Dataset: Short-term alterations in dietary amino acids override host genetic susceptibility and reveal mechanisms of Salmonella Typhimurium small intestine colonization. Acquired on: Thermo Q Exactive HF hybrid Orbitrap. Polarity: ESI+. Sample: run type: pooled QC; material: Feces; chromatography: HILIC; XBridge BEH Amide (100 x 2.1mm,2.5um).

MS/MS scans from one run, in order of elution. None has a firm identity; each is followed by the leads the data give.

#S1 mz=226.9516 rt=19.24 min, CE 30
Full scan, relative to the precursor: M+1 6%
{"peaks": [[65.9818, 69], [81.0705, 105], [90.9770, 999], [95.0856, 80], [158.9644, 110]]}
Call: Likely salt cluster ion: C3H3O6Na4+.

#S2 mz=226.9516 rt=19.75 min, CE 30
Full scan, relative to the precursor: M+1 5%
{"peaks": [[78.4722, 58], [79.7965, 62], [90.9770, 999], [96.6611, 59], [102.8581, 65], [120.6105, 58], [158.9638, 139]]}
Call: Likely salt cluster ion: C3HO4F3Na3+. This scan alone may not settle the call.

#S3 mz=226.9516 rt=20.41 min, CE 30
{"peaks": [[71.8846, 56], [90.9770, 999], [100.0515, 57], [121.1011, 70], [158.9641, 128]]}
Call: Likely inorganic or metal-containing ion.

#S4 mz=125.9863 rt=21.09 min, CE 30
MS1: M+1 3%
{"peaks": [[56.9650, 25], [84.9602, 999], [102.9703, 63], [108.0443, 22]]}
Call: Likely calcium adduct ion: CaC3H4NO2+.

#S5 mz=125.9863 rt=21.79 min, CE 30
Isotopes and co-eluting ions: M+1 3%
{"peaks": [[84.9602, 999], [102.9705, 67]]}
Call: Likely inorganic or metal-containing ion.

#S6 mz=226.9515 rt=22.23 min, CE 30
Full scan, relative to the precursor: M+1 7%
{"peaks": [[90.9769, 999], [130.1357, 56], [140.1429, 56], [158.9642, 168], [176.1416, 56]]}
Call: Likely inorganic or metal-containing ion.

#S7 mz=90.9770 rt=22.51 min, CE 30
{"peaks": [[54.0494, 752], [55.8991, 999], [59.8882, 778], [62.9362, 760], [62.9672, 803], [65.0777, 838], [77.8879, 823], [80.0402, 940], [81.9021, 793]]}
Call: Likely inorganic or metal-containing ion.

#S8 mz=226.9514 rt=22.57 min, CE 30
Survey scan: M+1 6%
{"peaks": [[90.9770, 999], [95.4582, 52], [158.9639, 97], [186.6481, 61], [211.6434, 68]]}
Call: Likely salt cluster ion: C3H3O6Na4+.

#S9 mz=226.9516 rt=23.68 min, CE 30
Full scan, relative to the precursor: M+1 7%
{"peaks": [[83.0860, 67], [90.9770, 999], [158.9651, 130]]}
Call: Likely salt cluster ion: C3HO4F3Na3+.

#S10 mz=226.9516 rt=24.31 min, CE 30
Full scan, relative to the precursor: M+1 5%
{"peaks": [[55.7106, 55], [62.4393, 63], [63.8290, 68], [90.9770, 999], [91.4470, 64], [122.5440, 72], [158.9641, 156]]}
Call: Likely salt cluster ion: C3HO4F3Na3+.

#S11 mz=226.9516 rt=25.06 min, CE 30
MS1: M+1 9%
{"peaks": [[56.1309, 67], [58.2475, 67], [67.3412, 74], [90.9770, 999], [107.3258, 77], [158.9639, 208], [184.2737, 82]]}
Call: Likely salt cluster ion: C3HO4F3Na3+.

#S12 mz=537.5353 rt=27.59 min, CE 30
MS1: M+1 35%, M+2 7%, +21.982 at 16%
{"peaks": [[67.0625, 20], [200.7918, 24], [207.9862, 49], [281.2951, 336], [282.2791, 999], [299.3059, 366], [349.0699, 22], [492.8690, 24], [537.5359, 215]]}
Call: Fragment formulas: 299.3059 C18H39N2O+, 282.2791 C18H36NO+, 281.2951 C18H37N2+. [M+H]+ of C34H68N2O2; probably N-[2-(hexadecanoylamino)ethyl]hexadecanamide, CCCCCCCCCCCCCCCC(=O)NCCNC(=O)CCCCCCCCCCCCCCC or a near isomer. Likely class: Fatty Acyls.
Candidates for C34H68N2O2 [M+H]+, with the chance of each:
- N-[2-(hexadecanoylamino)ethyl]hexadecanamide, CCCCCCCCCCCCCCCC(=O)NCCNC(=O)CCCCCCCCCCCCCCC (0.72)
- 2-hexyl-N-[2-(2-hexyldecanoylamino)ethyl]decanamide, CCCCCCCCC(CCCCCC)C(=O)NCCNC(=O)C(CCCCCC)CCCCCCCC (0.04)
- not listed (0.24)

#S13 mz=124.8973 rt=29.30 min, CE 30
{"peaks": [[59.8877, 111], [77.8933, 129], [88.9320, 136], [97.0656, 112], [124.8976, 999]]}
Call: Likely inorganic or metal-containing ion.

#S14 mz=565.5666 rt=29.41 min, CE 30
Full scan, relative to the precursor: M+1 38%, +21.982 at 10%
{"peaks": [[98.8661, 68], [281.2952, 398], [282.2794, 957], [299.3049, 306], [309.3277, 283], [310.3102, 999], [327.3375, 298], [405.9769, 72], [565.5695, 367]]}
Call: Fragments: 327.3375 C20H43N2O+, 310.3102 C20H40NO+, 282.2794 C18H36NO+, 281.2952 C18H37N2+. [M+H]+ of C36H72N2O2; probably N-[2-(hexadecanoylamino)ethyl]octadecanamide, CCCCCCCCCCCCCCCCCC(=O)NCCNC(=O)CCCCCCCCCCCCCCC or a near isomer. Likely class: Fatty Acyls.
Candidates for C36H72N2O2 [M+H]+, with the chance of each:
- N-[2-(hexadecanoylamino)ethyl]octadecanamide, CCCCCCCCCCCCCCCCCC(=O)NCCNC(=O)CCCCCCCCCCCCCCC (0.73)
- not listed (0.27)

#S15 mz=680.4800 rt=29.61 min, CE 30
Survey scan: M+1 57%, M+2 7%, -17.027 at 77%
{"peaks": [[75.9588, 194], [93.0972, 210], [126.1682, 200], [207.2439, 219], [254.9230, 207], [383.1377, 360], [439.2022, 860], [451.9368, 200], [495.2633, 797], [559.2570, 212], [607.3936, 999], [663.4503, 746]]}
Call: Composition C42H67NO4P+; not identified further. This scan alone may not settle the call.
